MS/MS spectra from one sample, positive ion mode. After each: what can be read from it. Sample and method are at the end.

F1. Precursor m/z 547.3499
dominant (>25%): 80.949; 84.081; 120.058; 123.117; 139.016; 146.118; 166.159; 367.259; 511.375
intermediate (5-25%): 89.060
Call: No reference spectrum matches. Formula: undetermined. Neutral losses: HCl to 511.375. Low-mass fragments fit 166.159 C11H20N+, 89.060 C4H9O2+, 84.081 C5H10N+. Retention time: 1.4 min.

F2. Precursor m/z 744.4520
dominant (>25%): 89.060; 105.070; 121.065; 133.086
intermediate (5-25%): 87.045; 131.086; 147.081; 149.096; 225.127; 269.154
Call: Ion C38H66NO13+, likely [M+NH4]+ of C38H62O13; structure open. Retention time: 1.5 min.
Annotated peaks: m/z 87.045 C4H7O2+; m/z 89.060 C4H9O2+; m/z 105.070 C8H9+; m/z 121.065 C8H9O+; m/z 131.086 C10H11+; m/z 133.086 C6H13O3+; m/z 147.081 C10H11O+; m/z 149.096 C10H13O+; m/z 225.127 C16H17O+; m/z 269.154 C18H21O2+

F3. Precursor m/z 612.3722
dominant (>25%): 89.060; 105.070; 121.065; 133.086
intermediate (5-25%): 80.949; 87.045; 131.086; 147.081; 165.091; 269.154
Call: Ion C32H54NO10+, likely [M+NH4]+ of C32H50O10; structure open. Retention time: 1.5 min.
Annotated peaks: m/z 87.045 C4H7O2+; m/z 89.060 C4H9O2+; m/z 105.070 C8H9+; m/z 121.065 C8H9O+; m/z 131.086 C10H11+; m/z 133.086 C6H13O3+; m/z 147.081 C10H11O+; m/z 165.091 C10H13O2+; m/z 269.154 C18H21O2+
Possible structures for C32H50O10 [M+NH4]+ (probability): CC(c1ccccc1)c1ccc(OCCOCCOCCOCCOCCOCCOCCOCCOCCO)cc1 (in silico), p=9%; OCCOCCOCCOCCOCCOCCOCCOCCOCCOc1ccccc1CCc1ccccc1 (in silico), p=3%; other, p=88%

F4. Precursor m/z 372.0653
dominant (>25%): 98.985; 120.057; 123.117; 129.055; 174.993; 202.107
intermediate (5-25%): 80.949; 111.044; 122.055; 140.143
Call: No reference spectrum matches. Formula: undetermined. Low-mass fragments fit 140.143 C9H18N+, 129.055 C6H9O3+, 111.044 C6H7O2+. Retention time: 1.5 min.

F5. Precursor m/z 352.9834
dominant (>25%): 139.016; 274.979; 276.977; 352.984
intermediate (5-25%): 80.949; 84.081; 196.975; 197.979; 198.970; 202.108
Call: Reads as inorganic or metal-containing ion. Retention time: 1.5 min.

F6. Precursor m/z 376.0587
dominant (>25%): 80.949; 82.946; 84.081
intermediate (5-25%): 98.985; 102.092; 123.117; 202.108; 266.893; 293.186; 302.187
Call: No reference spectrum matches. Formula: undetermined. Low-mass fragments fit 102.092 C5H12NO+, 84.081 C5H10N+. Retention time: 1.6 min.

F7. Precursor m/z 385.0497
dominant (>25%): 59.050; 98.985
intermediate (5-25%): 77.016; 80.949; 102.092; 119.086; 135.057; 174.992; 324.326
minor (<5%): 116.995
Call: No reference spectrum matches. Formula: undetermined. Low-mass fragments fit 119.086 C9H11+, 102.092 C5H12NO+, 59.050 C3H7O+. Retention time: 1.6 min.

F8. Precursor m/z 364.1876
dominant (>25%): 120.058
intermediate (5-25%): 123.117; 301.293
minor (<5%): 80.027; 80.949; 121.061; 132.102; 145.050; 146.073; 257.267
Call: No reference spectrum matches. Formula candidates: C16H31NO6P+ (score 0.09, explains 57%). Retention time: 1.6 min.

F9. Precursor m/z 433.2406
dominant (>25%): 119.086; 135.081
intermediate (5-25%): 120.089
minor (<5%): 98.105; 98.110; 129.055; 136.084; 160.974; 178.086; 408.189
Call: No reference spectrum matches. Formula: undetermined. Low-mass fragments fit 119.086 C9H11+. Retention time: 1.6 min.

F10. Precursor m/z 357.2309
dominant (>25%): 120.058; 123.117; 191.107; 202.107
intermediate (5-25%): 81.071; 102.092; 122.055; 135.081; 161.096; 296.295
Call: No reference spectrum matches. Formula: undetermined. Low-mass fragments fit 135.081 C9H11O+, 102.092 C5H12NO+, 81.071 C6H9+. Retention time: 1.6 min.

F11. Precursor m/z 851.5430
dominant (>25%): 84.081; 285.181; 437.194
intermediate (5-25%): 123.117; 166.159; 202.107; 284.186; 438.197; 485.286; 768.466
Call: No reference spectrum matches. Formula: undetermined. Low-mass fragments fit 166.159 C11H20N+, 84.081 C5H10N+. Retention time: 1.6 min.

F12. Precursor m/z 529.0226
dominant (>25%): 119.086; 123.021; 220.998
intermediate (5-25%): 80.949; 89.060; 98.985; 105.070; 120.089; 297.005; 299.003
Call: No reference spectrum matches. Formula: undetermined. Low-mass fragments fit 119.086 C9H11+, 105.070 C8H9+, 89.060 C4H9O2+. Retention time: 1.7 min.

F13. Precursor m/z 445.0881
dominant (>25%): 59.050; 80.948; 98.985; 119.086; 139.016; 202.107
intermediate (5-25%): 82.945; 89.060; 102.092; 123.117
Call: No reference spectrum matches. Formula: undetermined. Low-mass fragments fit 119.086 C9H11+, 102.092 C5H12NO+, 89.060 C4H9O2+, 59.050 C3H7O+. Retention time: 1.7 min.

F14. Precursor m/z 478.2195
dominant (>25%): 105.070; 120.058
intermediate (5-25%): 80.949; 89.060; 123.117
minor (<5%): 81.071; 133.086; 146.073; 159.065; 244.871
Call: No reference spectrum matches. Formula: undetermined. Low-mass fragments fit 105.070 C8H9+, 89.060 C4H9O2+. Retention time: 1.7 min.

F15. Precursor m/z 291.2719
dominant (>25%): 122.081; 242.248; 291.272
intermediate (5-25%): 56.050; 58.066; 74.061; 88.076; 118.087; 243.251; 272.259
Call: Best ion formula, uncertain: C16H36NO3+. What was isolated is the M+1 isotope of that ion. Retention time: 1.7 min.

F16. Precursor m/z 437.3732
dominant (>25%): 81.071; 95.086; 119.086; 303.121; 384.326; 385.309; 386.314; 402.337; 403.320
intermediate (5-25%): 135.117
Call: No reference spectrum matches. Formula: undetermined. Neutral losses: H2O + NH3 to 402.337. Low-mass fragments fit 135.117 C10H15+, 119.086 C9H11+, 95.086 C7H11+, 81.071 C6H9+. Retention time: 1.8 min.

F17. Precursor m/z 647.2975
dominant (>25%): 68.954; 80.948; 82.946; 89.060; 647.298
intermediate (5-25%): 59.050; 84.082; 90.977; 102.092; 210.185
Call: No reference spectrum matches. Formula: undetermined. Low-mass fragments fit 102.092 C5H12NO+, 89.060 C4H9O2+, 84.082 C5H10N+, 59.050 C3H7O+. Retention time: 1.9 min.

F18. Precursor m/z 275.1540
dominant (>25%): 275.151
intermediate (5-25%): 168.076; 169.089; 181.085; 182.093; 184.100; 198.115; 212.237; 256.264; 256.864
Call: Ion C19H19N2+, likely [M+H]+ of C19H18N2; structure open. Retention time: 1.9 min.

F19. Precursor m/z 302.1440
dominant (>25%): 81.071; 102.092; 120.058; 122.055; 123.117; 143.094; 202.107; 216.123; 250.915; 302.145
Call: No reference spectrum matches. Formula candidates: C10H24NO9+ (score 0.36, explains 59%). Low-mass fragments fit 102.092 C5H12NO+, 81.071 C6H9+. Retention time: 1.9 min.

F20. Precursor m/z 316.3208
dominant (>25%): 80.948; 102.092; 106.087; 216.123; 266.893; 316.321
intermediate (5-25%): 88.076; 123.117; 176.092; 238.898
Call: The ion is C19H42NO2+. Retention time: 2.0 min.

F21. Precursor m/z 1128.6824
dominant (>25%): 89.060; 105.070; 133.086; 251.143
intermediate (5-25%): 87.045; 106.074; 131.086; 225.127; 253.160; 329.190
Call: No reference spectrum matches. Formula: undetermined. Low-mass fragments fit 131.086 C10H11+, 105.070 C8H9+, 89.060 C4H9O2+, 87.045 C4H7O2+. Retention time: 2.1 min.

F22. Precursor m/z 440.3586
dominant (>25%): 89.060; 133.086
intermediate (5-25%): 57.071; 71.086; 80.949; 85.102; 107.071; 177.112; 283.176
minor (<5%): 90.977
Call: [M+NH4]+ of C22H46O7; a weak lead is CCCCCCCCCCOCCOCCOCCOCCOCCOCCO or something close to it. Likely class: Organooxygen compounds. Retention time: 2.2 min.
Annotated peaks: m/z 57.071 C4H9+; m/z 71.086 C5H11+; m/z 85.102 C6H13+; m/z 89.060 C4H9O2+; m/z 107.071 C4H11O3+; m/z 133.086 C6H13O3+; m/z 177.112 C8H17O4+; m/z 283.176 C12H27O7+
Possible structures for C22H46O7 [M+NH4]+ (probability): CCCCCCCCCCOCCOCCOCCOCCOCCOCCO, p=61%; CC(C)CCCCCCCOCCOCCOCCOCCOCCOCCO, p=6%; other, p=33%

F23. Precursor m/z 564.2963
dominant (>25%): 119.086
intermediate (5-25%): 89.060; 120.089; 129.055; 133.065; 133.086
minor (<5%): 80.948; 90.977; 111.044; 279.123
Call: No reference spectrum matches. Formula candidates: C33H42NO7+ (score 0.58, explains 83%). If C33H42NO7+: peaks explained: 133.065 C9H9O+, 129.055 C6H9O3+, 119.086 C9H11+. Retention time: 2.2 min.

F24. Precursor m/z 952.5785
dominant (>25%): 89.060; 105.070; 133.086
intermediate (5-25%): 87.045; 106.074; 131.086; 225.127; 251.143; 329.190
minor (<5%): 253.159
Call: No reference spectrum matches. Formula: undetermined. Low-mass fragments fit 131.086 C10H11+, 105.070 C8H9+, 89.060 C4H9O2+, 87.045 C4H7O2+. Retention time: 2.2 min.

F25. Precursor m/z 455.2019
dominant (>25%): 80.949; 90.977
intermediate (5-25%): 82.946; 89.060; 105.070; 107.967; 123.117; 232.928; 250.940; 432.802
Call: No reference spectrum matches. Formula: undetermined. Low-mass fragments fit 105.070 C8H9+, 89.060 C4H9O2+. Retention time: 2.3 min.

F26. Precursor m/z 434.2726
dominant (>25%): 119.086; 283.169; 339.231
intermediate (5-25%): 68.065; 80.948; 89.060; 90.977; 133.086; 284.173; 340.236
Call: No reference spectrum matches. Formula: undetermined. Low-mass fragments fit 133.086 C6H13O3+, 119.086 C9H11+, 89.060 C4H9O2+. Retention time: 2.3 min.

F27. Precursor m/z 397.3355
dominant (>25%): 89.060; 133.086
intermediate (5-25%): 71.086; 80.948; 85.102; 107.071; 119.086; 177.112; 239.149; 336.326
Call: Best ion formula, uncertain: C20H46NO6+. What was isolated is the M+1 isotope of that ion. Retention time: 2.4 min.

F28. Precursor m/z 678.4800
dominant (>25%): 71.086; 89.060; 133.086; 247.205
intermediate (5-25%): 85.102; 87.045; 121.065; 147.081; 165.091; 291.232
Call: [M+NH4]+ of C35H64O11; a weak lead is CC(C)CCCCCCc1ccc(OCCOCCOCCOCCOCCOCCOCCOCCOCCOCCO)cc1 or something close to it. Likely class: Phenol ethers. Retention time: 2.4 min.
Annotated peaks: m/z 71.086 C5H11+; m/z 85.102 C6H13+; m/z 87.045 C4H7O2+; m/z 89.060 C4H9O2+; m/z 121.065 C8H9O+; m/z 133.086 C6H13O3+; m/z 147.081 C10H11O+; m/z 165.091 C10H13O2+; m/z 247.205 C17H27O+; m/z 291.232 C19H31O2+
Possible structures for C35H64O11 [M+NH4]+ (probability): CCCCCCCCCc1ccc(OCCOCCOCCOCCOCCOCCOCCOCCOCCOCCO)cc1, p=29%; CCCCCCC(C)(C)c1ccc(OCCOCCOCCOCCOCCOCCOCCOCCOCCOCCO)cc1, p=14%; CC(C)C(C)CC(C)(C)c1ccc(OCCOCCOCCOCCOCCOCCOCCOCCOCCOCCO)cc1, p=6%; CC(C)CCCCCCc1ccc(OCCOCCOCCOCCOCCOCCOCCOCCOCCOCCO)cc1, p=3%; other, p=48%

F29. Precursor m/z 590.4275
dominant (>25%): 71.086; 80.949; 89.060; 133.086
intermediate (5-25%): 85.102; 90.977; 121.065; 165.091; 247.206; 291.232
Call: [M+NH4]+ of C31H56O9; a weak lead is CCCCCCCCCc1ccc(OCCOCCOCCOCCOCCOCCOCCOCCO)cc1 or something close to it. Likely class: Phenol ethers. Retention time: 2.6 min.
Annotated peaks: m/z 71.086 C5H11+; m/z 85.102 C6H13+; m/z 121.065 C8H9O+; m/z 165.091 C10H13O2+; m/z 247.206 C17H27O+; m/z 291.232 C19H31O2+
Possible structures for C31H56O9 [M+NH4]+ (probability): CCCCCCCCCc1ccc(OCCOCCOCCOCCOCCOCCOCCOCCO)cc1, p=42%; CCCCCCC(C)(C)c1ccc(OCCOCCOCCOCCOCCOCCOCCOCCO)cc1, p=7%; CCC(C)CCC(CC)c1ccc(OCCOCCOCCOCCOCCOCCOCCOCCO)cc1, p=3%; other, p=48%

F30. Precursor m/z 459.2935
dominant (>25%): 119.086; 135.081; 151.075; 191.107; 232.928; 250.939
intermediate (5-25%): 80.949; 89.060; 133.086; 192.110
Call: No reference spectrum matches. Formula: undetermined. Low-mass fragments fit 133.086 C6H13O3+, 119.086 C9H11+, 89.060 C4H9O2+. Retention time: 2.6 min.

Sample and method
Source: Mus musculus
Acquired on: Q Exactive Plus
Strain: Neuro-2a
Treatment: imidacloprid
Material: cells
Dataset: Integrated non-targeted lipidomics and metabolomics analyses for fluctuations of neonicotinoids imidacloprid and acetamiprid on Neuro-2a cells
